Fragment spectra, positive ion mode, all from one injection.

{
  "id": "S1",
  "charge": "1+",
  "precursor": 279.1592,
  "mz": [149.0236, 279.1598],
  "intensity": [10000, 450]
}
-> Ion C16H23O4+, likely [M+H]+ of C16H22O4; structure open. Likely class: Benzene and substituted derivatives. Estimated probability 0.78. RT = 828 s.
Chance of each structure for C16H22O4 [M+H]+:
  Dibutyl phthalate, CCCCOC(=O)c1ccccc1C(=O)OCCCC (0.30)
  Octyl hydrogen phthalate, CCCCCCCCOC(=O)c1ccccc1C(=O)O (0.07)
  Diisobutyl phthalate, CC(C)COC(=O)c1ccccc1C(=O)OCC(C)C (0.06)
  something else (0.57)
Peak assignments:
  279.1598 = C16H23O4+ (precursor)
  149.0236 = C8H5O3+

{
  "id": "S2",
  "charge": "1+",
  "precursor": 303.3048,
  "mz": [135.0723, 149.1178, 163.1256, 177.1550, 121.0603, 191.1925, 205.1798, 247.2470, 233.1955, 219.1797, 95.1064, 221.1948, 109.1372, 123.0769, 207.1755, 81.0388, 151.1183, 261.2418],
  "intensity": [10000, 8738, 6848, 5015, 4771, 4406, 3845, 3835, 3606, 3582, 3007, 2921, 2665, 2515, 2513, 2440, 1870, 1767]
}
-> Composition C22H39+; not identified further. A better scan would help confirm this. Much of the strong signal is not assigned to this ion. RT = 829 s

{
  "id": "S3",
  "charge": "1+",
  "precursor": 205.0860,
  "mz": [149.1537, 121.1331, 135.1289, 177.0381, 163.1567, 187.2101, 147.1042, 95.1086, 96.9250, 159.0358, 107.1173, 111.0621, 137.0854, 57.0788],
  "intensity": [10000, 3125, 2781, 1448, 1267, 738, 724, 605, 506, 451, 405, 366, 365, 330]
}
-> Composition C12H13O3+; not identified further. A better scan would help confirm this. Much of the strong signal is not assigned to this ion. RT = 830 s

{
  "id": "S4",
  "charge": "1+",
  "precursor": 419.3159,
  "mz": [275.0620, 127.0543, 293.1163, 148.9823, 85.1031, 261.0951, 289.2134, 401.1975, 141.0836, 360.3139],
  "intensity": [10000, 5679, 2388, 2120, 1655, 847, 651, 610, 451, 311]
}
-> Composition C26H43O4+; not identified further. A better scan would help confirm this. Much of the strong signal is not assigned to this ion. RT = 830 s

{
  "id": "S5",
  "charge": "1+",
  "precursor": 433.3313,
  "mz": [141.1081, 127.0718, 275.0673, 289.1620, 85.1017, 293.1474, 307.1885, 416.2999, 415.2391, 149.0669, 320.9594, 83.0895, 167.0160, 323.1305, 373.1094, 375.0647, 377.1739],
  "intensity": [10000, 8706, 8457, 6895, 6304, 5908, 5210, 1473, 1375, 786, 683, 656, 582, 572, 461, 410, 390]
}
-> Ion formula probably C27H45O4+. A better scan would help confirm this. Much of the strong signal is not assigned to this ion. RT = 833 s

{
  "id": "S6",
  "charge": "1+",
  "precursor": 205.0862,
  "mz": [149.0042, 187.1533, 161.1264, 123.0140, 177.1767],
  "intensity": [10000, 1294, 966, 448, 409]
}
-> Ion formula probably C12H13O3+. A better scan would help confirm this. Much of the strong signal is not assigned to this ion. RT = 850 s

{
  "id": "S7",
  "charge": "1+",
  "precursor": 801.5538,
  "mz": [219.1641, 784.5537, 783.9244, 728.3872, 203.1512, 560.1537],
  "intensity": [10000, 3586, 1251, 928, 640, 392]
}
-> Ion formula probably C48H73N4O6+. A better scan would help confirm this. Much of the strong signal is not assigned to this ion. RT = 853 s

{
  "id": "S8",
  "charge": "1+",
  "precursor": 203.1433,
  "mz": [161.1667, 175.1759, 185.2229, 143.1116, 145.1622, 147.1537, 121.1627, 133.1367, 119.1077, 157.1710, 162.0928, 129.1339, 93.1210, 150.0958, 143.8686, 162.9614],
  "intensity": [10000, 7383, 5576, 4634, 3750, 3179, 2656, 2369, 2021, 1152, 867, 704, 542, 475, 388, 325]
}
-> Ion formula probably C14H19O+. A better scan would help confirm this. Much of the strong signal is not assigned to this ion. RT = 856 s

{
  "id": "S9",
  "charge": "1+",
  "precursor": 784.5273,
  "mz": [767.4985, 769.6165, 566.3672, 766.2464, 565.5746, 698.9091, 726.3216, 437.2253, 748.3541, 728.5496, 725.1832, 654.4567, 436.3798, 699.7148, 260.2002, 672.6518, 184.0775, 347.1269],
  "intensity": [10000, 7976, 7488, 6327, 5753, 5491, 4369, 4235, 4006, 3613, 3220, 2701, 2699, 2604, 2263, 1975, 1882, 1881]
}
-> Ion formula probably C48H70N3O6+. This ion alone may not settle the call. RT = 857 s

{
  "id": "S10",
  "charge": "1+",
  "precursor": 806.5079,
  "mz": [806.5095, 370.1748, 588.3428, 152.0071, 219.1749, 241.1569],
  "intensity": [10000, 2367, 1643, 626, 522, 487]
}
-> [M+Na]+ of C48H69N3O6; a weak lead is CC(C)Cc1cc(Cn2c(=O)n(Cc3cc(CC(C)C)c(O)c(C(C)(C)C)c3)c(=O)n(Cc3cc(CC(C)C)c(O)c(C(C)(C)C)c3)c2=O)cc(C(C)(C)C)c1O or something close to it. Likely class: Benzene and substituted derivatives. Estimated probability 0.51. RT = 862 s.
Chance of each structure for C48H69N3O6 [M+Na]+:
  Irganox 3114, CC(C)(C)c1cc(Cn2c(=O)n(Cc3cc(C(C)(C)C)c(O)c(C(C)(C)C)c3)c(=O)n(Cc3cc(C(C)(C)C)c(O)c(C(C)(C)C)c3)c2=O)cc(C(C)(C)C)c1O (0.30)
  CC(C)Cc1cc(Cn2c(=O)n(Cc3cc(CC(C)C)c(O)c(C(C)(C)C)c3)c(=O)n(Cc3cc(CC(C)C)c(O)c(C(C)(C)C)c3)c2=O)cc(C(C)(C)C)c1O (0.03)
  something else (0.67)
Peak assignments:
  806.5095 = C48H69N3NaO6+ (precursor)
  370.1748 = C18H25N3NaO4+
  241.1569 = C15H22NaO+
  219.1749 = C15H23O+
  152.0071 = C3H3N3NaO3+

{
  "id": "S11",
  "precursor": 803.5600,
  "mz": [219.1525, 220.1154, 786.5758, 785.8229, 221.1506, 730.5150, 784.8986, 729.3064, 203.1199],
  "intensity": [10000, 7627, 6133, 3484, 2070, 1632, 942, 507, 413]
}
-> Ion formula probably C48H73N4O6+. What was isolated is the M+2 isotope of that ion. RT = 867 s

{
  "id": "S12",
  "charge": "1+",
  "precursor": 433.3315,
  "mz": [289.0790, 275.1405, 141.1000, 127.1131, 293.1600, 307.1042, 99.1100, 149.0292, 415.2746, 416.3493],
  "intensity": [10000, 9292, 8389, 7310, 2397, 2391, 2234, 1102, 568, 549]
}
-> Ion formula probably C27H45O4+. A better scan would help confirm this. Much of the strong signal is not assigned to this ion. RT = 868 s

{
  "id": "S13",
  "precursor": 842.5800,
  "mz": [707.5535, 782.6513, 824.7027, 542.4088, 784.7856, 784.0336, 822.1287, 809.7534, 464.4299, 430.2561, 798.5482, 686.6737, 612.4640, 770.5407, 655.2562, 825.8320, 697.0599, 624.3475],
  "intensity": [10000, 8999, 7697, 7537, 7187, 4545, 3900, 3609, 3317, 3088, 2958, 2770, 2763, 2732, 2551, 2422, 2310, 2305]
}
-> Ion formula probably C50H76N5O6+. This ion alone may not settle the call. RT = 870 s

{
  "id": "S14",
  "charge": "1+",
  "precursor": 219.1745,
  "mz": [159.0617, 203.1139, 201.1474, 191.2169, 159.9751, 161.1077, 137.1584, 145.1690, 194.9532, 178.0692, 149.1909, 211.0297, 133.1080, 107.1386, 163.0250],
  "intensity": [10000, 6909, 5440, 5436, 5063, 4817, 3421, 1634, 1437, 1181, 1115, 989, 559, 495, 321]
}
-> Ion formula probably C15H23O+. A better scan would help confirm this. Much of the strong signal is not assigned to this ion. RT = 871 s

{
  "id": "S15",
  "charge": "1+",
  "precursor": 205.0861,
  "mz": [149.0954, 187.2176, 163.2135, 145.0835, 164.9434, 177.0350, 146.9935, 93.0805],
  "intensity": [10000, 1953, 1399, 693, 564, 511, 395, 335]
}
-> Ion formula probably C12H13O3+. Estimated probability 0.57. RT = 873 s.
Chance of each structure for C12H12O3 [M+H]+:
  4-ethyl-7-methoxycoumarin, CCc1cc(=O)oc2cc(OC)ccc12 (0.33)
  something else (0.67)
Peak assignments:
  149.0954 = C10H13O+ (C2O2 lost)

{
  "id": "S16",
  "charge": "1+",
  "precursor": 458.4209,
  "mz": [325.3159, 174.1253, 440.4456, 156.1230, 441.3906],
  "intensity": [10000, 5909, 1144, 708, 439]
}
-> Composition C27H56NO4+; not identified further. A better scan would help confirm this. RT = 874 s

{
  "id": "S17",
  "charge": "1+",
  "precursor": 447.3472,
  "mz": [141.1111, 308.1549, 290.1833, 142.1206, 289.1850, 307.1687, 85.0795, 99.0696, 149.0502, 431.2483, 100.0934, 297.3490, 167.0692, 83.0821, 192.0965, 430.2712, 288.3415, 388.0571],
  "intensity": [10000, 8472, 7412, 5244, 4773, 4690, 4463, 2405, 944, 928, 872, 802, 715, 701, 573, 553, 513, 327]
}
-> Ion formula probably C28H47O4+. A better scan would help confirm this. Much of the strong signal is not assigned to this ion. RT = 879 s

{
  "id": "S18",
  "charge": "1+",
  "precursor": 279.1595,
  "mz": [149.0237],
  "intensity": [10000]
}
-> Ion C16H23O4+, likely [M+H]+ of C16H22O4; structure open. Likely class: Benzene and substituted derivatives. Estimated probability 0.86. RT = 890 s.
Chance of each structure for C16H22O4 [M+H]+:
  Dibutyl phthalate, CCCCOC(=O)c1ccccc1C(=O)OCCCC (0.35)
  Diisobutyl phthalate, CC(C)COC(=O)c1ccccc1C(=O)OCC(C)C (0.06)
  Octyl hydrogen phthalate, CCCCCCCCOC(=O)c1ccccc1C(=O)O (0.06)
  something else (0.53)
Peak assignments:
  149.0237 = C8H5O3+

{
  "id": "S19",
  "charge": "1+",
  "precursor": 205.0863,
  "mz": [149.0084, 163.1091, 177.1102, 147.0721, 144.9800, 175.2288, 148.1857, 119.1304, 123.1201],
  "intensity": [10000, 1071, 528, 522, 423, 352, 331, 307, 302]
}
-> Ion formula probably C12H13O3+. A better scan would help confirm this. Much of the strong signal is not assigned to this ion. RT = 894 s

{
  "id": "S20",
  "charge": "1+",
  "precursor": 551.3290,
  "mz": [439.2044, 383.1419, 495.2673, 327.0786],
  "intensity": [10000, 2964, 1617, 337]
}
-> Tentatively bis(2,4-ditert-butylphenyl) phenyl phosphate, CC(C)(C)c1ccc(OP(=O)(Oc2ccccc2)Oc2ccc(C(C)(C)C)cc2C(C)(C)C)c(C(C)(C)C)c1 (C34H47O4P, [M+H]+). Likely class: Organic phosphoric acids and derivatives. Estimated probability 0.55. RT = 897 s.
Chance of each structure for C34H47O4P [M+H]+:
  bis(2,4-ditert-butylphenyl) phenyl phosphate, CC(C)(C)c1ccc(OP(=O)(Oc2ccccc2)Oc2ccc(C(C)(C)C)cc2C(C)(C)C)c(C(C)(C)C)c1 (0.55)
  something else (0.45)
Peak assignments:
  495.2673 = C30H40O4P+ (C4H8 lost)
  439.2044 = C26H32O4P+
  383.1419 = C22H24O4P+

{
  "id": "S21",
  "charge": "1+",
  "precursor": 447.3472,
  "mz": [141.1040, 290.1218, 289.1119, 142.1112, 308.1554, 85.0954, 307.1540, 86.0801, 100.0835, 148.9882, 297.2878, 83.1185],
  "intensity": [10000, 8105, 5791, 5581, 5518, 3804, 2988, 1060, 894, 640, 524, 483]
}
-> Ion formula probably C28H47O4+. A better scan would help confirm this. Much of the strong signal is not assigned to this ion. RT = 903 s

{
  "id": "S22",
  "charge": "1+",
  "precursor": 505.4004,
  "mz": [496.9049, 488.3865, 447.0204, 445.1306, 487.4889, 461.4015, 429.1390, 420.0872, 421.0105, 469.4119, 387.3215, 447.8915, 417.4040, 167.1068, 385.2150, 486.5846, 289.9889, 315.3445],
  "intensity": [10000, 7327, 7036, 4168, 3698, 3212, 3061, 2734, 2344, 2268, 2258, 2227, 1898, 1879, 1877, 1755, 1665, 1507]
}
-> Ion formula probably C30H53N2O4+. A better scan would help confirm this. Much of the strong signal is not assigned to this ion. RT = 904 s

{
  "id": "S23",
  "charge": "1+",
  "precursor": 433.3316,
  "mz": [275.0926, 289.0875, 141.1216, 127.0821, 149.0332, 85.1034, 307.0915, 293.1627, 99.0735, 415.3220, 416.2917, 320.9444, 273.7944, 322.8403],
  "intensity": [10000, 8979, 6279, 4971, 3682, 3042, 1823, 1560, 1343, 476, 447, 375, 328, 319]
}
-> Ion formula probably C27H45O4+. A better scan would help confirm this. Much of the strong signal is not assigned to this ion. RT = 907 s

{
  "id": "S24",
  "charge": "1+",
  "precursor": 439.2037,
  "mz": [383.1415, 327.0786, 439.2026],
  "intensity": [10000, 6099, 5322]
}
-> Ion C26H32O4P+, likely [M+H]+ of C26H31O4P; structure open. Estimated probability 0.77. RT = 907 s.
Chance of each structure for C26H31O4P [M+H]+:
  bis(4-tert-butylphenyl) phenyl phosphate, CC(C)(C)c1ccc(OP(=O)(Oc2ccccc2)Oc2ccc(C(C)(C)C)cc2)cc1 (0.30)
  bis(2-tert-butylphenyl) phenyl phosphate, CC(C)(C)c1ccccc1OP(=O)(Oc1ccccc1)Oc1ccccc1C(C)(C)C (0.12)
  (2,4-ditert-butylphenyl) diphenyl phosphate, CC(C)(C)c1ccc(OP(=O)(Oc2ccccc2)Oc2ccccc2)c(C(C)(C)C)c1 (0.03)
  something else (0.55)
Peak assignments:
  439.2026 = C26H32O4P+ (precursor)
  383.1415 = C22H24O4P+ (C4H8 lost)
  327.0786 = C18H16O4P+

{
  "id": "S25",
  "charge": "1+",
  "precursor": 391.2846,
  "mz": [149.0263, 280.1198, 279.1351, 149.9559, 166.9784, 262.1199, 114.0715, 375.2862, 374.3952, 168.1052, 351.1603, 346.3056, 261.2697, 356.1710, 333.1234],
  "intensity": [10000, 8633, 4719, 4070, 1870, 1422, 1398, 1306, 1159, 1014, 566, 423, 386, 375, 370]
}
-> Ion formula probably C24H39O4+. Much of the strong signal is not assigned to this ion. RT = 914 s

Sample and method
Species: Homo sapiens
Instrument: LTQ Velos ETD
Run details: method: LC-MS/MS lipidomics, positive mode; clinical group: reference population, no known metabolic disease; material: cerebrospinal fluid
Title: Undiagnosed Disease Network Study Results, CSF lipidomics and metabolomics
